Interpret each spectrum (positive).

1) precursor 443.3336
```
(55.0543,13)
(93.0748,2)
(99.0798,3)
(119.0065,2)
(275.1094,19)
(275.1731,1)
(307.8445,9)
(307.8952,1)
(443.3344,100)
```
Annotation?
Tentative composition C23H48NaO6+. This scan alone may not settle the call. Elutes at 6.2 min.

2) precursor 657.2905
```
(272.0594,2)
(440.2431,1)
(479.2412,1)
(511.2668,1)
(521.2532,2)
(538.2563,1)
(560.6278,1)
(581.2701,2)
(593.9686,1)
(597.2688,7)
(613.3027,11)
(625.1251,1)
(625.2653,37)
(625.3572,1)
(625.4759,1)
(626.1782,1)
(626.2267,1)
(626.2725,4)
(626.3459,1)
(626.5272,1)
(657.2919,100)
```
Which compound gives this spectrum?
Tentative composition C36H41N4O8+. This scan alone may not settle the call. Confidence 0.70. Elutes at 5.4 min.

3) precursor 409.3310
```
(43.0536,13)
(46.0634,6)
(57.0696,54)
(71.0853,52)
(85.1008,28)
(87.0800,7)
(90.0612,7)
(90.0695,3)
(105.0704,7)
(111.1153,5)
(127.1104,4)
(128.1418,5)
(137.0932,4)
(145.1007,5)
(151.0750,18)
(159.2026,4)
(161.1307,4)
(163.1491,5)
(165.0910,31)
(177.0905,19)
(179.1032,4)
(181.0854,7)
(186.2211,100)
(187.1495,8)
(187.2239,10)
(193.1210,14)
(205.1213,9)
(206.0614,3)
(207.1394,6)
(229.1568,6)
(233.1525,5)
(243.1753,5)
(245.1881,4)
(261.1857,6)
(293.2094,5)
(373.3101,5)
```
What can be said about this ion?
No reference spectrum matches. No confident formula. Low-mass fragments fit 105.0704 C8H9+, 85.1008 C6H13+, 71.0853 C5H11+, 57.0696 C4H9+, 43.0536 C3H7+. Elutes at 5.5 min.

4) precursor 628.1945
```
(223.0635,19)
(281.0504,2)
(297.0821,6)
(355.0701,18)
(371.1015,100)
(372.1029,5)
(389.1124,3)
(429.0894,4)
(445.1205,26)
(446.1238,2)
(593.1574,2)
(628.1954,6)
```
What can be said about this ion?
Reads as siloxane background ion. Confidence 0.95. Elutes at 6.0 min.

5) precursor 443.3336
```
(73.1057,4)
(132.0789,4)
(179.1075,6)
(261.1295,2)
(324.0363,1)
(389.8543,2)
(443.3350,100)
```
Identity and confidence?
Tentative composition C23H48NaO6+. This scan alone may not settle the call. Confidence 0.81. Elutes at 6.3 min.
Chance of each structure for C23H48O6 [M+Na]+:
2-[2-[2-[2-(2-tridecoxyethoxy)ethoxy]ethoxy]ethoxy]ethanol, CCCCCCCCCCCCCOCCOCCOCCOCCOCCO 0.20
CC(C)CCCCCCCCCCOCCOCCOCCOCCOCCO 0.04
something else 0.76

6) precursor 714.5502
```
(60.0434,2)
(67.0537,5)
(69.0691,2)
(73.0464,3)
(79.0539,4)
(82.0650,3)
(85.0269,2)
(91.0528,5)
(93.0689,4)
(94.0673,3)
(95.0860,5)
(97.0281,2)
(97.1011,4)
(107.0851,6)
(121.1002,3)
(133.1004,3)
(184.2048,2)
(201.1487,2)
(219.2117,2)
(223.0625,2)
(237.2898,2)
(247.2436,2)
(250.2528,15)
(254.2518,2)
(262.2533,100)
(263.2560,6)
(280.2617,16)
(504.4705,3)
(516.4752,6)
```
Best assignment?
Tentatively the lipid HexCer 34:2;O3 (C40H75NO9, [M+H]+). Confidence 0.64. Elutes at 6.2 min.

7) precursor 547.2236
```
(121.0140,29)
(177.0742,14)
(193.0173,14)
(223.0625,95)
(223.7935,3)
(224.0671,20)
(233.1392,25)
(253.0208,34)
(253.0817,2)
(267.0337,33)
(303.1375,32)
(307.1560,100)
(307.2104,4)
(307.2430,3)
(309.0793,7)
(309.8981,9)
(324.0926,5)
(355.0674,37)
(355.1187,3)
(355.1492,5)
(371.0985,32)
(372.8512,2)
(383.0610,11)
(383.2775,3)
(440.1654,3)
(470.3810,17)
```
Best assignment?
Reads as siloxane background ion. Confidence 0.95. Elutes at 6.2 min.

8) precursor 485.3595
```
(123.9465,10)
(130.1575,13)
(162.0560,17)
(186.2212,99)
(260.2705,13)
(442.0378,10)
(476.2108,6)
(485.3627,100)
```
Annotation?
Tentative composition C29H50NaO4+. Another ion of the same compound would help confirm this. Some main peaks are unassigned, so the spectrum may be mixed. Elutes at 6.3 min.

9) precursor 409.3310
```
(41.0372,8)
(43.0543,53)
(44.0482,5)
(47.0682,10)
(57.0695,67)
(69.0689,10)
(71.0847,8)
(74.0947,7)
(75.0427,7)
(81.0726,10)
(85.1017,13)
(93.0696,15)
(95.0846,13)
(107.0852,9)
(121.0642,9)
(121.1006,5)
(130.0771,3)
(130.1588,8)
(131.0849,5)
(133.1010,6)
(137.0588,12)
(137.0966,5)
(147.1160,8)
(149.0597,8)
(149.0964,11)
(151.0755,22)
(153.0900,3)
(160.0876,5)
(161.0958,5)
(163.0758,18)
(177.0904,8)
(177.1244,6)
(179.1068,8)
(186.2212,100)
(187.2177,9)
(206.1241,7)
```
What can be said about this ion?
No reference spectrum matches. No confident formula. Low-mass fragments fit 149.0964 C10H13O+, 93.0696 C7H9+, 85.1017 C6H13+, 57.0695 C4H9+, 43.0543 C3H7+. Elutes at 5.5 min.

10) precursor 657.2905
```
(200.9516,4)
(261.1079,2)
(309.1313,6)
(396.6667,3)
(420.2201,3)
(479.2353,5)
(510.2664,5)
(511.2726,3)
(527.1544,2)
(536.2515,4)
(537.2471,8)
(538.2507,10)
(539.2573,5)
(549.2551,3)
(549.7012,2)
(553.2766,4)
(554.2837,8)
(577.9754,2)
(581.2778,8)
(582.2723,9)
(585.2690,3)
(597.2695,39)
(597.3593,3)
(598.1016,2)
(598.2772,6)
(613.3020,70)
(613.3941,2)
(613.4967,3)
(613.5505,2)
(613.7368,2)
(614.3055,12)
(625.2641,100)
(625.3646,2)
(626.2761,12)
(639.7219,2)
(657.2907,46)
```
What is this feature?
Tentative composition C36H41N4O8+. This scan alone may not settle the call. Confidence 0.69. Elutes at 5.4 min.

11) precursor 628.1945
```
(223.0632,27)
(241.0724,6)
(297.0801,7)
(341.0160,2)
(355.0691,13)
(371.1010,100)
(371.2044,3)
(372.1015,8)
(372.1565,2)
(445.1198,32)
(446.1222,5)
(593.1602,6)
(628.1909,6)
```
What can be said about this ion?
Reads as siloxane background ion. Confidence 0.95. Elutes at 6.1 min.

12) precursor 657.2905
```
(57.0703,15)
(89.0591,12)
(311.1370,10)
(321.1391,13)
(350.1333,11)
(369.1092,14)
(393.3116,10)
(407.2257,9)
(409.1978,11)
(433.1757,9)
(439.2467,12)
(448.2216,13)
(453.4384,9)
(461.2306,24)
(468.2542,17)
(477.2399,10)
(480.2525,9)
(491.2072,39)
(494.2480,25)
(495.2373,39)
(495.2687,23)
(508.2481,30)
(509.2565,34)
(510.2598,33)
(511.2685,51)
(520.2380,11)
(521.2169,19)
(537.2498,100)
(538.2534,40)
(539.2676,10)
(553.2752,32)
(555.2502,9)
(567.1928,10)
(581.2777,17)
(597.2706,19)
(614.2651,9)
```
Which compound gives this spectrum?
Tentative composition C36H41N4O8+. This scan alone may not settle the call. Confidence 0.70. Elutes at 5.4 min.

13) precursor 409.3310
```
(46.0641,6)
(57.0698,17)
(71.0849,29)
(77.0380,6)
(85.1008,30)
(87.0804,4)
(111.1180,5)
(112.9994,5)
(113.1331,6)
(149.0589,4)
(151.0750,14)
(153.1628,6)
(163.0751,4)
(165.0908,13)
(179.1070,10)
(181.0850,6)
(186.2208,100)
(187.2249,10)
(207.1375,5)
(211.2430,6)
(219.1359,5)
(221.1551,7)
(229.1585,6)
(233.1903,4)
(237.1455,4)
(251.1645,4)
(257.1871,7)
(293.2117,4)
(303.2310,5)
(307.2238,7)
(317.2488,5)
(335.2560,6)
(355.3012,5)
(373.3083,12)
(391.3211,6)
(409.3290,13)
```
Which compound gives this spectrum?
Tentative composition C25H45O4+. Confidence 0.58. Elutes at 5.5 min.

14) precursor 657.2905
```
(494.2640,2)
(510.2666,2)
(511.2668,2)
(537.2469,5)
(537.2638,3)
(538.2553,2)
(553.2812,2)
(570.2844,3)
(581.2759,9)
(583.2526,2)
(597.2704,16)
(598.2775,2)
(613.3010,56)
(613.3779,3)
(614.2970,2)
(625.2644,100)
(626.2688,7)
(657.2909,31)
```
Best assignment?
Tentative composition C36H41N4O8+. This scan alone may not settle the call. Confidence 0.70. Elutes at 5.4 min.

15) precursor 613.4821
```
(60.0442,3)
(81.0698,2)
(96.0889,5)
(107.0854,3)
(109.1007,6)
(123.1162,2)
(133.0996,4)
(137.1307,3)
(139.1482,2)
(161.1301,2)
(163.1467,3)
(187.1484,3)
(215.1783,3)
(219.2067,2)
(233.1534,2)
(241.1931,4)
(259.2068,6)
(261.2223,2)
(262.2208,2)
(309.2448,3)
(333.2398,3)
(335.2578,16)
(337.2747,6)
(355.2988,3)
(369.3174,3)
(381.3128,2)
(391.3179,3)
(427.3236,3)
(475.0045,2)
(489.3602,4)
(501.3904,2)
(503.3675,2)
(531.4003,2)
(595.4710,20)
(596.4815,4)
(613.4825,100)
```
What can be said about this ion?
Tentative composition C39H65O5+. Elutes at 5.6 min.

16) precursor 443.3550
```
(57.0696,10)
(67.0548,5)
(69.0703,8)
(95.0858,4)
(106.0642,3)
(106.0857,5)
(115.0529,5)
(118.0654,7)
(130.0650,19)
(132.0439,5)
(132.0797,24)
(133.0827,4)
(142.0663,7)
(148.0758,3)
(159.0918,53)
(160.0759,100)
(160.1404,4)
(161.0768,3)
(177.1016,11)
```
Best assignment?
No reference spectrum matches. No confident formula. Low-mass fragments fit 130.0650 C9H8N+, 118.0654 C8H8N+, 69.0703 C5H9+, 57.0696 C4H9+. Often a marker: 130.0650 (indole methylene); isomers are possible. Elutes at 5.9 min.

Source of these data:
Source: Thapsia garganica
Preparation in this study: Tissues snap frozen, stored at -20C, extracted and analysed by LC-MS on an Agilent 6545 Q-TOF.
Title: Thapsia Chemical Defense
